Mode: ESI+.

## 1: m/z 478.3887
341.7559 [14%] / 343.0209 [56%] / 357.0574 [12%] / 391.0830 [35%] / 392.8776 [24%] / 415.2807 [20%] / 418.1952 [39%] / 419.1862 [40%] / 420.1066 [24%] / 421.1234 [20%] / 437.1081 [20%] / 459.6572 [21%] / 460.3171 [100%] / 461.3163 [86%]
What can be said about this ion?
Best ion formula, uncertain: C29H52NO4+. This scan alone may not settle the call. Much of the strong signal is not assigned to this ion. It comes off at 32.4 min.

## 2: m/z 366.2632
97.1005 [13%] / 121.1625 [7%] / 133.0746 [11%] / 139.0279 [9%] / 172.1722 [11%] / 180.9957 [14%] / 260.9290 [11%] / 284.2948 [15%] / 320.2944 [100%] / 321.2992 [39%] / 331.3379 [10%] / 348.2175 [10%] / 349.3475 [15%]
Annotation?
Best ion formula, uncertain: C21H36NO4+. This scan alone may not settle the call. It comes off at 32.4 min.

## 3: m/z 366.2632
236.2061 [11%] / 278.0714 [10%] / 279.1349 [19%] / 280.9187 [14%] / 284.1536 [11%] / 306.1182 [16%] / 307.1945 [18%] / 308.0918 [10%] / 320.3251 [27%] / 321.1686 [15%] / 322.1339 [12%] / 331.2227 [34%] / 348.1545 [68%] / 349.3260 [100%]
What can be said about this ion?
Best ion formula, uncertain: C21H36NO4+. Much of the strong signal is not assigned to this ion. It comes off at 32.4 min.

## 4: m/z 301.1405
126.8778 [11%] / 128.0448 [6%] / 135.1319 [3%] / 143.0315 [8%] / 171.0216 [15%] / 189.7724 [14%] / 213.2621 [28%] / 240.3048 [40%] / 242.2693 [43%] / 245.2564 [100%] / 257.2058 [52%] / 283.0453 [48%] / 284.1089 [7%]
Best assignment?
Best ion formula, uncertain: C16H22NaO4+. This scan alone may not settle the call. Much of the strong signal is not assigned to this ion. It comes off at 32.5 min.

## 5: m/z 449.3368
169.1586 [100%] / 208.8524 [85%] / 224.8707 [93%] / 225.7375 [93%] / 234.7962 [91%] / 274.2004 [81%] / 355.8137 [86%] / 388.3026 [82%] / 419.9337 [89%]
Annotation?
Best ion formula, uncertain: C26H45N2O4+. It comes off at 32.6 min.

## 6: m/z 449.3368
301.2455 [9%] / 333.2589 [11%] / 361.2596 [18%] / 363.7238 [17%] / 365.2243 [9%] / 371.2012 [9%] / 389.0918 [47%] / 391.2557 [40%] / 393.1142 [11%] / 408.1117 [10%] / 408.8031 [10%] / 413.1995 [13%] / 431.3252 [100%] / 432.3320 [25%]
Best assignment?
Best ion formula, uncertain: C26H45N2O4+. It comes off at 32.6 min.

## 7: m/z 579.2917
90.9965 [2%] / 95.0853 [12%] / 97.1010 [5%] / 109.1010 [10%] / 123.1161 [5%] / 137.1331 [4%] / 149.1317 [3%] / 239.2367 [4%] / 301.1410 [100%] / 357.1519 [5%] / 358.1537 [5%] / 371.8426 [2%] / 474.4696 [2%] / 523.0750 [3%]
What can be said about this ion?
Best ion formula, uncertain: C32H44NaO8+. (p = 0.59). It comes off at 32.6 min.

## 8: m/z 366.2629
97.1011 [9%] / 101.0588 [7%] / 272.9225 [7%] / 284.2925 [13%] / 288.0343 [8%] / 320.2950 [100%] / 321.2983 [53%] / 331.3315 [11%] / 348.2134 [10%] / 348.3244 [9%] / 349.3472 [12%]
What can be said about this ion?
Best ion formula, uncertain: C21H36NO4+. This scan alone may not settle the call. It comes off at 32.6 min.

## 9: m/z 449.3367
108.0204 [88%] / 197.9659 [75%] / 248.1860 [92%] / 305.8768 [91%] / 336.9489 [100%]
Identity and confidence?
Best ion formula, uncertain: C26H45N2O4+. This scan alone may not settle the call. It comes off at 32.7 min.

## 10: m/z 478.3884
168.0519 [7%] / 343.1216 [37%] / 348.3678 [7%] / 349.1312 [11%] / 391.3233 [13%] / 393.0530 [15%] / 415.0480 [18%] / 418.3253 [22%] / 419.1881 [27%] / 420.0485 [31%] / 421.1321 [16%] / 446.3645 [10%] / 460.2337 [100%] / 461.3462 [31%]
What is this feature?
Best ion formula, uncertain: C29H52NO4+. This scan alone may not settle the call. Much of the strong signal is not assigned to this ion. It comes off at 32.8 min.

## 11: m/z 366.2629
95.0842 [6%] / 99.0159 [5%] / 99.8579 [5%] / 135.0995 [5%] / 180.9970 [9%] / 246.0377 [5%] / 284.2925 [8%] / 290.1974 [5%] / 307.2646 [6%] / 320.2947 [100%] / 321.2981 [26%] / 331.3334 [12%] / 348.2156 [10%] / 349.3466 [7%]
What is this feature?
Best ion formula, uncertain: C21H36NO4+. This scan alone may not settle the call. It comes off at 32.8 min.

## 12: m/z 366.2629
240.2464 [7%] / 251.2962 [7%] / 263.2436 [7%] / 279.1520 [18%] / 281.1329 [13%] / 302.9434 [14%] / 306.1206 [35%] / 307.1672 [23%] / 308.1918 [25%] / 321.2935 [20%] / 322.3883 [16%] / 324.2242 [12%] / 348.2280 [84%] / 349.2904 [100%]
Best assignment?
Best ion formula, uncertain: C21H36NO4+. This scan alone may not settle the call. Much of the strong signal is not assigned to this ion. It comes off at 32.8 min.

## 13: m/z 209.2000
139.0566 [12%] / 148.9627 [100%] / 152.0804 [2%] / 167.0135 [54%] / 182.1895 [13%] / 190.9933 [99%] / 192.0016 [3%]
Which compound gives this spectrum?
Reads as siloxane background ion. This scan alone may not settle the call. (p = 0.93). It comes off at 32.9 min.

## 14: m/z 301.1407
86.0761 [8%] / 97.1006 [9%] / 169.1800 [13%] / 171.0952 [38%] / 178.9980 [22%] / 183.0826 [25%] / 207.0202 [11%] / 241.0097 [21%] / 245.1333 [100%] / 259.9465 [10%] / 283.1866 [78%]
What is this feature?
Best ion formula, uncertain: C16H22NaO4+. This scan alone may not settle the call. Much of the strong signal is not assigned to this ion. It comes off at 32.9 min.

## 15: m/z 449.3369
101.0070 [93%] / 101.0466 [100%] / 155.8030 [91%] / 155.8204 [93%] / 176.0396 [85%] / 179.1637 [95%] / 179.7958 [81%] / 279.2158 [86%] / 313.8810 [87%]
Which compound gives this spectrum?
Composition C26H45N2O4+; not identified further. This scan alone may not settle the call. It comes off at 32.9 min.

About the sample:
Acquired on: LTQ Velos ETD
Preparation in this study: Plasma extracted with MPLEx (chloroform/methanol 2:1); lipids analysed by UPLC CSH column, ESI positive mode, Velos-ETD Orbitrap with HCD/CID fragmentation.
Method: LC-MS/MS lipidomics, positive mode
Run type: pooled QC
Project: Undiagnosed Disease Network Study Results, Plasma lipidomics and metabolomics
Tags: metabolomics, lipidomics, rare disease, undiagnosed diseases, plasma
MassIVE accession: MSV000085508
